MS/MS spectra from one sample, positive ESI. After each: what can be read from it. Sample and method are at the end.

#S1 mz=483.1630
• 125.0592 → 11 <C7H9O2+>
• 135.0801 → 13 <C9H11O+>
• 144.0652 → 18
• 151.0724 → 25
• 191.0694 → 9 <C11H11O3+>
• 192.0320 → 59
• 193.0349 → 12
• 243.0645 → 25 <C14H11O4+>
• 272.0668 → 20 <C15H12O5+•>
• 273.0746 → 49 <C15H13O5+>
• 281.0797 → 20 <C17H13O4+>
• 283.0589 → 12 <C16H11O5+>
• 297.1414 → 13
• 301.0692 → 8 <C16H13O6+>
• 309.0745 → 14 <C18H13O5+>
• 335.0885 → 15
• 359.1266 → 9 <C23H19O4+>
• 363.0838 → 26
• 377.1396 → 15
• 380.1111 → 13
• 387.1212 → 65 <C24H19O5+>
• 388.1253 → 10
• 404.1195 → 8
• 405.1321 → 100 <C24H21O6+>
• 406.1365 → 21
• 419.1481 → 38 <C25H23O6+>
• 431.0941 → 14
• 432.1254 → 17
• 433.1283 → 25 <C25H21O7+>
• 437.1593 → 24 <C25H25O7+>
• 438.1617 → 8
• 451.1346 → 11
• 465.1526 → 85 <C26H25O8+>
• 465.2099 → 17
• 466.1645 → 12
• 483.1607 → 11 <C26H27O9+ precursor>
-> Ion C26H27O9+, likely [M+H]+ of C26H26O9; structure open. Retention 233 s.

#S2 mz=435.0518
• 287.0693 → 8 <C19H11O3+>
• 315.0641 → 15 <C20H11O4+>
• 316.0717 → 100 <C20H12O4+•>
• 317.0752 → 13
• 329.0253 → 5
• 347.0359 → 7 <C20H11O4S+>
• 371.0358 → 10
• 372.0403 → 2
• 399.0306 → 8
• 435.0517 → 58 <C23H15O7S+ precursor>
-> Best ion formula, uncertain: C23H15O7S+. Another ion of the same compound would help confirm this. Retention 234 s.

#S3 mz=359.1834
• 81.0697 → 14 <C6H9+>
• 93.0696 → 9 <C7H9+>
• 95.0489 → 30 <C6H7O+>
• 95.0853 → 14 <C7H11+>
• 102.0911 → 100
• 105.0696 → 8 <C8H9+>
• 107.0852 → 16 <C8H11+>
• 111.0050 → 17
• 119.0852 → 12 <C9H11+>
• 121.1009 → 14
• 123.0437 → 29 <C7H7O2+>
• 123.1165 → 17 <C9H15+>
• 131.0852 → 8 <C10H11+>
• 141.0542 → 12 <C7H9O3+>
• 145.1008 → 45 <C11H13+>
• 147.1164 → 10 <C11H15+>
• 173.0959 → 8 <C12H13O+>
• 173.1320 → 39 <C13H17+>
• 199.1110 → 8 <C14H15O+>
• 201.0904 → 10 <C13H13O2+>
• 201.1269 → 48 <C14H17O+>
• 213.1266 → 13 <C15H17O+>
• 217.0852 → 8 <C13H13O3+>
• 219.1010 → 15 <C13H15O3+>
• 219.1372 → 60 <C14H19O2+>
• 241.1214 → 10 <C16H17O2+>
• 259.1302 → 14
• 267.1372 → 11 <C18H19O2+>
• 277.1578 → 12 <C20H21O+>
• 295.1682 → 20 <C20H23O2+>
• 305.1525 → 11 <C21H21O2+>
• 313.1788 → 15 <C20H25O3+>
• 323.1631 → 34 <C21H23O3+>
• 341.1737 → 51 <C21H25O4+>
• 342.1744 → 10
• 359.1845 → 15 <C21H27O5+ precursor>
-> The ion is C21H27O5+. Retention 234 s.

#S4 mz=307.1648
• 72.0806 → 42 <C4H10N+>
• 112.0754 → 4 <C6H10NO+>
• 114.0910 → 89 <C6H12NO+>
• 115.0944 → 3
• 120.0804 → 100 <C8H10N+>
• 121.0838 → 5
• 131.0491 → 2
• 140.0702 → 5 <C7H10NO2+>
• 142.0859 → 25 <C7H12NO2+>
• 149.0593 → 3
• 159.0648 → 5 <C7H11O4+>
• 166.0858 → 93 <C9H12NO2+>
• 167.0894 → 5
• 176.0683 → 2
• 243.0648 → 2
• 261.0757 → 2
• 288.1947 → 8
-> Tentatively Acetyl-valyl-phenylalanine, CC(=O)NC(C(=O)NC(Cc1ccccc1)C(=O)O)C(C)C or a related isomer (C16H22N2O4, [M+H]+). Retention 230 s.
Structure candidates for C16H22N2O4 [M+H]+, most likely first: Acetyl-valyl-phenylalanine, CC(=O)NC(C(=O)NC(Cc1ccccc1)C(=O)O)C(C)C (55%); something else (45%)

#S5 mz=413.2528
• 69.0698 → 34 <C5H9+>
• 71.0490 → 53 <C4H7O+>
• 81.0697 → 45 <C6H9+>
• 93.0696 → 43 <C7H9+>
• 95.0853 → 51 <C7H11+>
• 105.0696 → 32 <C8H9+>
• 107.0853 → 100 <C8H11+>
• 109.1009 → 87 <C8H13+>
• 119.0853 → 52 <C9H11+>
• 121.1008 → 60
• 123.0437 → 51 <C7H7O2+>
• 125.0958 → 70 <C8H13O+>
• 127.1113 → 32 <C8H15O+>
• 133.1008 → 49 <C10H13+>
• 134.0960 → 33
• 135.1166 → 43 <C10H15+>
• 139.0387 → 65 <C7H7O3+>
• 143.1063 → 80 <C8H15O2+>
• 145.1008 → 61 <C11H13+>
• 147.1164 → 33 <C11H15+>
• 149.1321 → 46 <C11H17+>
• 153.0542 → 58 <C8H9O3+>
• 175.0751 → 35 <C11H11O2+>
• 187.1478 → 60 <C14H19+>
• 191.0697 → 41 <C11H11O3+>
• 201.1116 → 35 <C10H17O4+>
• 205.0849 → 33 <C12H13O3+>
• 205.1581 → 40 <C14H21O+>
• 223.1684 → 35 <C14H23O2+>
• 243.1501 → 36
• 247.0594 → 54
• 327.1945 → 48 <C21H27O3+>
• 359.2208 → 55 <C22H31O4+>
• 361.2001 → 32 <C21H29O5+>
• 373.1597 → 33
• 377.2336 → 34
-> Ion C22H37O7+, likely [M+H]+ of C22H36O7; structure open. Class: Prenol lipids. Retention 229 s.

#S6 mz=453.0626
• 86.0598 → 4
• 151.0723 → 3
• 162.0215 → 10
• 257.0802 → 2
• 259.0963 → 6
• 286.0615 → 15 <C19H10O3+•>
• 287.0694 → 99 <C19H11O3+>
• 288.0751 → 21
• 289.0486 → 3
• 314.0566 → 8
• 315.0643 → 64 <C20H11O4+>
• 316.0712 → 50 <C20H12O4+•>
• 317.0755 → 5
• 327.0676 → 2
• 333.0750 → 15 <C20H13O5+>
• 343.0410 → 16 <C21H11O3S+>
• 344.0444 → 2
• 361.0521 → 2
• 371.0359 → 45
• 372.0391 → 5
• 389.0463 → 10 <C22H13O5S+>
• 399.0308 → 17
• 400.0338 → 3
• 407.0565 → 2
• 417.0411 → 11 <C23H13O6S+>
• 435.0518 → 100 <C23H15O7S+>
• 436.0549 → 17
• 453.0632 → 9 <C23H17O8S+ precursor>
-> Ion C23H17O8S+, likely [M+H]+ of C23H16O8S; structure open. Retention 234 s.

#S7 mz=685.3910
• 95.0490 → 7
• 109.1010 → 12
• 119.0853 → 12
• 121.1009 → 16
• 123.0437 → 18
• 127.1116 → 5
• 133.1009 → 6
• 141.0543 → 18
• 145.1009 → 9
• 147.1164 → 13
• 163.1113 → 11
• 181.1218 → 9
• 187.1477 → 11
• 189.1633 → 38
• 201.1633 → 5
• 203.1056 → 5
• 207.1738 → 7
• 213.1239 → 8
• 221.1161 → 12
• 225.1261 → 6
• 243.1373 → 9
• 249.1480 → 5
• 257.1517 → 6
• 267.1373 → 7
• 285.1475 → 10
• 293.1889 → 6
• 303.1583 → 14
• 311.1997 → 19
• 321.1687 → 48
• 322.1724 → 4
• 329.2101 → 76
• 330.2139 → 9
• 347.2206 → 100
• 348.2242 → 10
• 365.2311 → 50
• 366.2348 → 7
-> Formula candidates: C39H57O10+ (score 0.17, explains 97%); C37H58NaO10+ (score 0.10, explains 97%). Low-mass fragments fit 163.1113 C11H15O+, 147.1164 C11H15+, 145.1009 C11H13+, 141.0543 C7H9O3+, 133.1009 C10H13+, 127.1116 C8H15O+, 123.0437 C7H7O2+, 119.0853 C9H11+, 109.1010 C8H13+, 95.0490 C6H7O+. Retention 234 s.

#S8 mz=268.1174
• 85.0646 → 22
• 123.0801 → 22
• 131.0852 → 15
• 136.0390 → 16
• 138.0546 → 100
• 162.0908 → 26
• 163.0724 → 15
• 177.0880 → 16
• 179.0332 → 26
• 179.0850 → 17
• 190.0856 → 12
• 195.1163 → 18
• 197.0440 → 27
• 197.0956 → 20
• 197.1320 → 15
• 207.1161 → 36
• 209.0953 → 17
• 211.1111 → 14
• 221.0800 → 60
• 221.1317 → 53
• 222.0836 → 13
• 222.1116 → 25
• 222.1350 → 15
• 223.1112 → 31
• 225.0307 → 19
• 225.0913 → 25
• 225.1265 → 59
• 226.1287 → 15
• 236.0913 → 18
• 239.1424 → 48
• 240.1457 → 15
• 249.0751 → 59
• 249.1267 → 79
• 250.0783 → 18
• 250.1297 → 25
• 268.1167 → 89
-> The ion is C13H18NO5+. A better scan would help confirm this. Retention 231 s.

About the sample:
Source: Alternaria
MS platform: Q Exactive
Method: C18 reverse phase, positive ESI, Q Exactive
Extract: ethyl acetate
Time: 3 weeks
Material: fungal culture extract
Study: Chemical and Genetic Fungal Diversity
Keywords: LCMS, ALTERNARIA
